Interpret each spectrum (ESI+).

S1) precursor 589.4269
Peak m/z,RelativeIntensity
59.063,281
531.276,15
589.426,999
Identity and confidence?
Ion formula C30H62NaO9+; adduct and structure open. Another ion of the same compound would help confirm this. Retention 2.4 min.

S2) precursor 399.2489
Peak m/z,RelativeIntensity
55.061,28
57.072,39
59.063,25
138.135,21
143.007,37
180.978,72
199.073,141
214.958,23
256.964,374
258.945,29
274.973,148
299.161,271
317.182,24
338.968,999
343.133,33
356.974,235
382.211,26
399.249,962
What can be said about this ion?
Best ion formula, uncertain: C18H40O7P+. A better scan would help confirm this. Retention 2.4 min.

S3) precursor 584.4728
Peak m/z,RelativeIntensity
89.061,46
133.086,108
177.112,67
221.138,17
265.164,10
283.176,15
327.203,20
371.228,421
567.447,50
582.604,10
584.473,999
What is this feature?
Neutral losses: NH3 to 567.447. Fragments: 371.228 C16H35O9+, 133.086 C6H13O3+. [M+NH4]+ of C30H62O9; a weak lead is CCCCCCCCCCCCCCOCCOCCOCCOCCOCCOCCOCCOCCO or something close to it. Likely class: Organooxygen compounds. Retention 2.3 min.
Chance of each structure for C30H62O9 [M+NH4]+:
  CCCCCCCCCCCCCCOCCOCCOCCOCCOCCOCCOCCOCCO: 0.39
  CCCCCCCCCCCCC(C)OCCOCCOCCOCCOCCOCCOCCOCCO (in silico): 0.05
  not listed: 0.56

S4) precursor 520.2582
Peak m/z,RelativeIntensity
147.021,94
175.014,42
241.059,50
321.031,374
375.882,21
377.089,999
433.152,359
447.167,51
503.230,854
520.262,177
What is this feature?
Candidate ion formulas, none certain: C24H44NO7P2+ (88% of fragment height). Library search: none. Retention 2.6 min.

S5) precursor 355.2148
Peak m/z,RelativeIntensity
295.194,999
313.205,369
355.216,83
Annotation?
Neutral losses: C2H2O to 313.205, C2H4O2 to 295.194. No confident formula. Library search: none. Retention 2.3 min.

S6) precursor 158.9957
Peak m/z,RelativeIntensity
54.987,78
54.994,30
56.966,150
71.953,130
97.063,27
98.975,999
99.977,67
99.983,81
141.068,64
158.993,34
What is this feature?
Likely inorganic or metal-containing ion. Retention 2.4 min.

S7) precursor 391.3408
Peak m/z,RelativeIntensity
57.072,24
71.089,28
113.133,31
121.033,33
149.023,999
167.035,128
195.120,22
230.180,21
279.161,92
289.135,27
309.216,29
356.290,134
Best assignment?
Best ion formula, uncertain: C22H47O5+. Another ion of the same compound would help confirm this. Retention 2.6 min.

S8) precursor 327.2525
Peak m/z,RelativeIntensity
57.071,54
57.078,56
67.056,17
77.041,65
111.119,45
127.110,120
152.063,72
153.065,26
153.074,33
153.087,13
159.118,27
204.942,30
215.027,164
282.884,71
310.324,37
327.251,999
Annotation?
Fragments with one fitting formula: 57.071 C4H9+. No confident formula. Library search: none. Retention 2.4 min.

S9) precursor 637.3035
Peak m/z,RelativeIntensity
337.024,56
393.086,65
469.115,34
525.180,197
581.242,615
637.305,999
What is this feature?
Neutral losses: C4H8 to 581.242. Best ion formula, uncertain: C33H51O8P2+. Another ion of the same compound would help confirm this. Retention 2.6 min.

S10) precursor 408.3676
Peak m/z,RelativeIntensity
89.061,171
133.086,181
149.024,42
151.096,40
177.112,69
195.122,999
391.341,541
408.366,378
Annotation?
Neutral losses: NH3 to 391.341. Peaks explained: 391.341 C22H47O5+, 195.122 C8H19O5+. [M+NH4]+ of C22H46O5; a weak lead is 2-[2-[2-(2-tetradecoxyethoxy)ethoxy]ethoxy]ethanol, CCCCCCCCCCCCCCOCCOCCOCCOCCO or something close to it. Likely class: Organooxygen compounds. Retention 2.6 min.
Chance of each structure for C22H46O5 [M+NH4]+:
  2-[2-[2-(2-tetradecoxyethoxy)ethoxy]ethoxy]ethanol, CCCCCCCCCCCCCCOCCOCCOCCOCCO: 0.51
  not listed: 0.49

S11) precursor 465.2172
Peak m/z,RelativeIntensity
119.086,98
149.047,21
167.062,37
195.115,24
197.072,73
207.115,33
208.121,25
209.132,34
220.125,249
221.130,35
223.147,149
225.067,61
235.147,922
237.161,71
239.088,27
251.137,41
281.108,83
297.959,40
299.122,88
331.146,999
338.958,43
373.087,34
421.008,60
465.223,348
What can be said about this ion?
Fragments with one fitting formula: 119.086 C9H11+. Candidate ion formulas, none certain: C28H34O4P+ (81% of fragment height). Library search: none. Retention 2.4 min.

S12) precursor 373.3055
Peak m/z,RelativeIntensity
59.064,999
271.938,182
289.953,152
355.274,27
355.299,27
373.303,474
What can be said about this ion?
Ion formula C20H41N2O4+; adduct and structure open. Another ion of the same compound would help confirm this. Much of the strong signal is not assigned to this ion. Retention 2.4 min.

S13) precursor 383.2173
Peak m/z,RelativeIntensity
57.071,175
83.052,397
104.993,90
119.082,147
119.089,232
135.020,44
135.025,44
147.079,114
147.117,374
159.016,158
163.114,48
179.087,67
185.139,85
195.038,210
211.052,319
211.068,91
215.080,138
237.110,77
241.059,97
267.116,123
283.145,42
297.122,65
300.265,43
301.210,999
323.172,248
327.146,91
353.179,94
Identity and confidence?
Fragments with one fitting formula: 147.117 C11H15+, 119.082 C4H11N2O2+. No confident formula. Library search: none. Retention 2.3 min.

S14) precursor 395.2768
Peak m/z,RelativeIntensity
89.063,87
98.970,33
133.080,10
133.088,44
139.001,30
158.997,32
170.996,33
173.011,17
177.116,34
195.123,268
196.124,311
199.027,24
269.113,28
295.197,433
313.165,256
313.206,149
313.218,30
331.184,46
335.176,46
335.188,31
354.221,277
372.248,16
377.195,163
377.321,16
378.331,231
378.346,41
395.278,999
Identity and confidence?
Best ion formula, uncertain: C21H40NaO5+. Another ion of the same compound would help confirm this. Retention 2.3 min.

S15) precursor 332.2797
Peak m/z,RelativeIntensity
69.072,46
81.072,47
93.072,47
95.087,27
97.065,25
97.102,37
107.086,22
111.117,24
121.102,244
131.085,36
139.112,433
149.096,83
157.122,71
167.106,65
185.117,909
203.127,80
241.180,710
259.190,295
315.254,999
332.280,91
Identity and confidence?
Neutral losses: NH3 to 315.254. Peaks explained: 315.254 C18H35O4+, 139.112 C9H15O+. Likely Dibutyl sebacate, CCCCOC(=O)CCCCCCCCC(=O)OCCCC (C18H34O4, [M+NH4]+). Likely class: Fatty Acyls. Retention 2.4 min.
Chance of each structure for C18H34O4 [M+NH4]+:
  Dibutyl sebacate, CCCCOC(=O)CCCCCCCCC(=O)OCCCC: 0.72
  10-octoxy-10-oxodecanoic acid, CCCCCCCCOC(=O)CCCCCCCCC(=O)O: 0.03
  CC(C)COC(=O)CC(C)CCC(C)CC(=O)OCC(C)C (in silico): 0.03
  not listed: 0.22

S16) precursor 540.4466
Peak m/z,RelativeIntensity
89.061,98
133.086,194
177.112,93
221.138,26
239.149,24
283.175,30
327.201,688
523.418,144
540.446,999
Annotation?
Fragment formulas: 523.418 C28H59O8+, 327.201 C14H31O8+. C28H62NO8+; most likely C28H58O8 as [M+NH4]+. No structure assigned. Retention 2.4 min.
Chance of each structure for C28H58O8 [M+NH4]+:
  CCCCCCCCCCCCCCOCCOCCOCCOCCOCCOCCOCCO: 0.26
  CCCCCCCCCCCCC(C)OCCOCCOCCOCCOCCOCCOCCO (in silico): 0.06
  not listed: 0.68

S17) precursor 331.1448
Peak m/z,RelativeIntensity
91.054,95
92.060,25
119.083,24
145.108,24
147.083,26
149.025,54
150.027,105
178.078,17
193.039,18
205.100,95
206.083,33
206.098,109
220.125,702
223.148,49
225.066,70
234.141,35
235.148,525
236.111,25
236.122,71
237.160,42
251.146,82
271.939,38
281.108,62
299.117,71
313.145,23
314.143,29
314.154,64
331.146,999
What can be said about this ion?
Fragments with one fitting formula: 91.054 C7H7+. Candidate ion formulas, none certain: C18H20FN2O3+ (73% of fragment height). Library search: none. Retention 2.4 min.

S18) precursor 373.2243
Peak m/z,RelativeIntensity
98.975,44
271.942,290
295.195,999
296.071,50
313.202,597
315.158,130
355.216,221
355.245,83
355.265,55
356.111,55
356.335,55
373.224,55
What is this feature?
Neutral losses: H2O to 355.216, C2H4O2 to 313.202. Candidate ion formulas, none certain: C18H34N2O4P+ (62% of fragment height). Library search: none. Retention 2.3 min.

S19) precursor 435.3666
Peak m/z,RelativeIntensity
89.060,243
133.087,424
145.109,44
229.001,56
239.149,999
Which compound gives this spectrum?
[M+H]+ of C24H50O6; a weak lead is CCCCCCCCCCCCCCOCCOCCOCCOCCOCCO or something close to it. Retention 2.6 min.
Chance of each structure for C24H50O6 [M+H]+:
  CCCCCCCCCCCCCCOCCOCCOCCOCCOCCO: 0.70
  not listed: 0.30

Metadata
Species: Homo sapiens
Material: vitreous body
Clinical group: retinal detachment
Method: positive mode
Project: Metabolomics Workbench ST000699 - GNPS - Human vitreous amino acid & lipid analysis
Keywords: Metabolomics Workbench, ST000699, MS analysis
